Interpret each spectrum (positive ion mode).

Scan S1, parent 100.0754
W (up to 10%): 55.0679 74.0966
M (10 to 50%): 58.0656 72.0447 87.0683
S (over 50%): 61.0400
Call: Ion formula C5H10NO+; adduct and structure open. Much of the strong signal is not assigned to this ion. Eluted at 11 s. CE 53.

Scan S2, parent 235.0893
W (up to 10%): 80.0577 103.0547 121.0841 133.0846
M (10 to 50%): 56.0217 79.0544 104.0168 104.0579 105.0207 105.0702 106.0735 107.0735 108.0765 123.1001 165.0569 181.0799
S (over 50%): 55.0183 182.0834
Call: Best ion formula, uncertain: C12H15N2OS+. Eluted at 57 s. CE 53.
Annotated peaks: 55.0183 C3H3O+ | 79.0544 C6H7+ | 103.0547 C8H7+ | 104.0168 C3H6NOS+ | 105.0702 C8H9+ | 107.0735 C7H9N+• | 181.0799 C9H13N2S+
Ranked candidates for C12H14N2OS [M+H]+: 0.39 2-(2,6-dimethylphenyl)imino-1,3-thiazinan-4-one, Cc1cccc(C)c1N=C1NC(=O)CCS1 | 0.12 2-(2,4-dimethylphenyl)imino-1,3-thiazinan-4-one, Cc1ccc(N=C2NC(=O)CCS2)c(C)c1 | 0.49 not listed

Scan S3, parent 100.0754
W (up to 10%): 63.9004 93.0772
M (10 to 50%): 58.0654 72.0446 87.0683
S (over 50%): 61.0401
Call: Ion formula C5H10NO+; adduct and structure open. Much of the strong signal is not assigned to this ion. Eluted at 18 s. CE 53.

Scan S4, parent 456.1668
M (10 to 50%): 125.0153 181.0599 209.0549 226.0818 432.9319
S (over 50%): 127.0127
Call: No formula scored well. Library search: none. Eluted at 117 s. CE 53.

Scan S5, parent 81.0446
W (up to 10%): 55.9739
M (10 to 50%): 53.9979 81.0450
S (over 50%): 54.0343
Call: Ion C4H5N2+, likely [M+H]+ of C4H4N2; structure open. Eluted at 1 s. CE 53.
Annotated peaks: 54.0343 C3H4N+ | 81.0450 C4H5N2+ (precursor)
Ranked candidates for C4H4N2 [M+H]+: 0.37 Pyrimidine, c1cncnc1 | 0.26 Pyrazine, c1cnccn1 | 0.08 Pyridazine, c1ccnnc1 | 0.29 not listed

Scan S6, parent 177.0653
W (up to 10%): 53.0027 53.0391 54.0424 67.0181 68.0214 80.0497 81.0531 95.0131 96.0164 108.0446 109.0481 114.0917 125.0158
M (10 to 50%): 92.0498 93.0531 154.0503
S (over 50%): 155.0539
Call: Best ion formula, uncertain: C9H9N2O2+. This scan alone may not settle the call. Much of the strong signal is not assigned to this ion. Eluted at 110 s. CE 53.

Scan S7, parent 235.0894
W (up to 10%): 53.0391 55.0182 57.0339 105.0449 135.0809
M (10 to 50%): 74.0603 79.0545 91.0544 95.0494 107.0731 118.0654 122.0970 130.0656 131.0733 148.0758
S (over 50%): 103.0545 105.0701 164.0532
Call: Ion C12H15N2OS+, likely [M+H]+ of C12H14N2OS; structure open. Likely class: Benzene and substituted derivatives. This scan alone may not settle the call. Eluted at 60 s. CE 53.
Annotated peaks: 53.0391 C4H5+ | 55.0182 C3H3O+ | 57.0339 C3H5O+ | 74.0603 C3H8NO+ | 79.0545 C6H7+ | 91.0544 C7H7+ | 95.0494 C6H7O+ | 103.0545 C8H7+ | 105.0449 C6H5N2+ | 105.0701 C8H9+ | 118.0654 C8H8N+ | 122.0970 C8H12N+ | 130.0656 C9H8N+ | 131.0733 C9H9N+• | 135.0809 C9H11O+ | 148.0758 C9H10NO+ | 164.0532 C9H10NS+
Ranked candidates for C12H14N2OS [M+H]+: 0.44 2-(2,6-dimethylphenyl)imino-1,3-thiazinan-4-one, Cc1cccc(C)c1N=C1NC(=O)CCS1 | 0.12 2-(2,4-dimethylphenyl)imino-1,3-thiazinan-4-one, Cc1ccc(N=C2NC(=O)CCS2)c(C)c1 | 0.44 not listed

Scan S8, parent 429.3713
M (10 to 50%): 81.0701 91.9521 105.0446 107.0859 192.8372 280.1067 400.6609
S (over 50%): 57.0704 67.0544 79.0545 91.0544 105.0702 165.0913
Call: Ion formula C29H49O2+; adduct and structure open. This scan alone may not settle the call. Eluted at 77 s. CE 53.
Annotated peaks: 57.0704 C4H9+ | 67.0544 C5H7+ | 79.0545 C6H7+ | 81.0701 C6H9+ | 91.0544 C7H7+ | 105.0702 C8H9+ | 107.0859 C8H11+ | 165.0913 C10H13O2+
Ranked candidates for C29H48O2 [M+H]+: 0.32 Cc1c(C)c2c(c(C)c1O)C=CC(C)(CCCC(C)CCCC(C)CCCC(C)C)O2 | 0.09 CC(=CCC1=C(C)C(=O)C(C)=C(C)C1=O)CCCC(C)CCCC(C)CCCC(C)C | 0.59 not listed

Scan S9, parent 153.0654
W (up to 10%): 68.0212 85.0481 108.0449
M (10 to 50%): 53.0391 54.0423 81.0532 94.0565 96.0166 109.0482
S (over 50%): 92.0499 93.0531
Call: Likely N1-Methyl-4-pyridone-3-carboxamide, Cn1ccc(=O)c(C(N)=O)c1 (C7H8N2O2, [M+H]+). Much of the strong signal is not assigned to this ion. Eluted at 111 s. CE 53.

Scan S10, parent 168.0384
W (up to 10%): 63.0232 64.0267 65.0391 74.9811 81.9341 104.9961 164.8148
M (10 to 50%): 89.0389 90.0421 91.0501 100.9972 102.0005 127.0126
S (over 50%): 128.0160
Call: Ion formula C9H9ClN+; adduct and structure open. What was isolated is the M+2 isotope of that ion. Eluted at 124 s. CE 53.

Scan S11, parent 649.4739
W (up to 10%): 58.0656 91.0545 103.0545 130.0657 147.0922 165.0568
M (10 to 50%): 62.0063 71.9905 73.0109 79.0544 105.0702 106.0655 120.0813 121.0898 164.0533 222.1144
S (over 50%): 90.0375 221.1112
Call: No formula scored well. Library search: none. Eluted at 117 s. CE 53.

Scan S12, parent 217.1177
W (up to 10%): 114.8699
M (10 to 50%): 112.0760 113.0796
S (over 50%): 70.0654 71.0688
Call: Ion C9H17N2O4+, likely [M+H]+ of C9H16N2O4; structure open. Likely class: Carboxylic acids and derivatives. Eluted at 176 s. CE 53.
Annotated peaks: 70.0654 C4H8N+ | 112.0760 C6H10NO+
Ranked candidates for C9H16N2O4 [M+H]+: 0.34 2,5-Bis(acetylamino)pentanoic acid, CC(=O)NCCCC(NC(C)=O)C(=O)O | 0.66 not listed

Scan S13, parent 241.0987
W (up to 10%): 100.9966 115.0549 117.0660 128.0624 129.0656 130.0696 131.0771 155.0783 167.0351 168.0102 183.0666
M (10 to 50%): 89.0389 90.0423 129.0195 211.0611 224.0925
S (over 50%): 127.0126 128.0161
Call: Likely iron adduct ion: FeC10H21N2O+. This scan alone may not settle the call. Eluted at 179 s. CE 53.

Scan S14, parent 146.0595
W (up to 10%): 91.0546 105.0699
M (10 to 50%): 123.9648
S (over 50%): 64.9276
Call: Best ion formula, uncertain: C9H8NO+. This scan alone may not settle the call. Much of the strong signal is not assigned to this ion. The spectrum may be mixed. Eluted at 84 s. CE 53.

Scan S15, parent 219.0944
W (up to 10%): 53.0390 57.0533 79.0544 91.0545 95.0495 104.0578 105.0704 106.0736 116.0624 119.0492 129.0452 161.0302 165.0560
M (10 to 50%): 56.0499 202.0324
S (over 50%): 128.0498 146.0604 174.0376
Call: Ion C12H15N2S+, likely [M+H]+ of C12H14N2S; structure open. Likely class: Benzene and substituted derivatives. This scan alone may not settle the call. Eluted at 74 s. CE 53.
Annotated peaks: 56.0499 C3H6N+ | 79.0544 C6H7+ | 91.0545 C7H7+ | 105.0704 C8H9+ | 128.0498 C9H6N+ | 129.0452 C8H5N2+ | 174.0376 C10H8NS+
Ranked candidates for C12H14N2S [M+H]+: 0.12 C#CCNC(=S)Nc1c(C)cccc1C (in silico) | 0.88 not listed

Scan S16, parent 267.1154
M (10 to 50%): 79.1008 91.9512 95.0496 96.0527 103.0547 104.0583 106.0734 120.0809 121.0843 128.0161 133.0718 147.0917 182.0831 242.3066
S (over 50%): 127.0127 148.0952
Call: No formula scored well. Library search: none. Eluted at 143 s. CE 53.

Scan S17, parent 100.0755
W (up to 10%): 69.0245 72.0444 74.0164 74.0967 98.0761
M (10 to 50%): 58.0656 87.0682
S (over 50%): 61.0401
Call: Ion C5H10NO+, likely [M+H]+ of C5H9NO; structure open. Much of the strong signal is not assigned to this ion. Eluted at 36 s. CE 53.

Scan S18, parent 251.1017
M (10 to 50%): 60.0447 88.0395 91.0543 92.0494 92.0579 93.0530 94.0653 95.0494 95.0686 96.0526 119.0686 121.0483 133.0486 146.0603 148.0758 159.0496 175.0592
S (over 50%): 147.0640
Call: Ion formula C12H15N2O4+; adduct and structure open. This scan alone may not settle the call. Eluted at 94 s. CE 53.

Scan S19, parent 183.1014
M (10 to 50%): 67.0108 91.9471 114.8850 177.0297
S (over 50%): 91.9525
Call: Best ion formula, uncertain: C10H15O3+. Much of the strong signal is not assigned to this ion. Eluted at 47 s. CE 53.

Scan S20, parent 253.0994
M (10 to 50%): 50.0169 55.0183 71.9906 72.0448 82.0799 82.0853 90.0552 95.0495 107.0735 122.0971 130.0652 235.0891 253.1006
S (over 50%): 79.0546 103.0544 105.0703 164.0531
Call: Best ion formula, uncertain: C12H17N2O2S+. Eluted at 81 s. CE 53.
Annotated peaks: 55.0183 C3H3O+ | 71.9906 C2H2NS+ | 72.0448 C3H6NO+ | 79.0546 C6H7+ | 90.0552 C3H8NO2+ | 95.0495 C6H7O+ | 103.0544 C8H7+ | 105.0703 C8H9+ | 122.0971 C8H12N+ | 130.0652 C9H8N+ | 164.0531 C9H10NS+ | 253.1006 C12H17N2O2S+ (precursor)

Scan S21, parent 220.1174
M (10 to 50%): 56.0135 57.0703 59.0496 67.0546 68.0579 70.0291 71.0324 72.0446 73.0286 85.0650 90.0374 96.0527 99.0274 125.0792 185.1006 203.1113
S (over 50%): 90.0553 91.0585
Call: Likely pantothenic acid, CC(C)(CO)C(O)C(=O)NCCC(=O)O (C9H17NO5, [M+H]+). Eluted at 107 s. CE 53.
Annotated peaks: 56.0135 C2H2NO+ | 57.0703 C4H9+ | 59.0496 C3H7O+ | 67.0546 C5H7+ | 70.0291 C3H4NO+ | 72.0446 C3H6NO+ | 73.0286 C3H5O2+ | 85.0650 C5H9O+ | 90.0553 C3H8NO2+
Ranked candidates for C9H17NO5 [M+H]+: 0.77 pantothenic acid, CC(C)(CO)C(O)C(=O)NCCC(=O)O | 0.03 3-[(2,4-dihydroxy-4-methylpentanoyl)amino]propanoic acid, CC(C)(O)CC(O)C(=O)NCCC(=O)O | 0.20 not listed

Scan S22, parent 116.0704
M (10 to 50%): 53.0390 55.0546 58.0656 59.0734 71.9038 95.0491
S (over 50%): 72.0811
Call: Ion C5H10NO2+, likely [M+H]+ of C5H9NO2; structure open. Eluted at 50 s. CE 53.
Annotated peaks: 53.0390 C4H5+ | 55.0546 C4H7+ | 58.0656 C3H8N+ | 72.0811 C4H10N+

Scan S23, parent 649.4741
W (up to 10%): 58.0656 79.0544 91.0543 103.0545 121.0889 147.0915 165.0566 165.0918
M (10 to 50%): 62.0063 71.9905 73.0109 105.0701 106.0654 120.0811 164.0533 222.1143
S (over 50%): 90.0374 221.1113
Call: No formula scored well. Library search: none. Eluted at 163 s. CE 53.

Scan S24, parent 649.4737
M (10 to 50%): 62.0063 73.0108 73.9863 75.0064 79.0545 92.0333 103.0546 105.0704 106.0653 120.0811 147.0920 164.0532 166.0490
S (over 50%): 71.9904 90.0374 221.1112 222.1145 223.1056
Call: No formula scored well. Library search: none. Eluted at 123 s. CE 53.

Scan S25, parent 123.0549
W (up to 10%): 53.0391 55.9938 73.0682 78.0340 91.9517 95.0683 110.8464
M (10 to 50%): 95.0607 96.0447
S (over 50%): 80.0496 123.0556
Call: Likely Nicotinamide, NC(=O)c1cccnc1 (C6H6N2O, [M+H]+). Likely class: Pyridines and derivatives. Eluted at 74 s. CE 53.
Annotated peaks: 53.0391 C4H5+ | 78.0340 C5H4N+ | 80.0496 C5H6N+ | 95.0607 C5H7N2+ | 96.0447 C5H6NO+ | 123.0556 C6H7N2O+ (precursor)
Ranked candidates for C6H6N2O [M+H]+: 0.89 Nicotinamide, NC(=O)c1cccnc1 | 0.11 not listed

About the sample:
Organism or sample type: Rattus norvegicus
Acquired on: Thermo Q Exactive Orbitrap
Study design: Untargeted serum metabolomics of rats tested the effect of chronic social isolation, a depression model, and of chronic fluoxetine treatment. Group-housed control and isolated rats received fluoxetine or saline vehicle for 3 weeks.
Treatment: vehicle (saline)
Health: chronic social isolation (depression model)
Material: serum
Time: 3 weeks treatment
This injection: group: Chronic social isolation
Title: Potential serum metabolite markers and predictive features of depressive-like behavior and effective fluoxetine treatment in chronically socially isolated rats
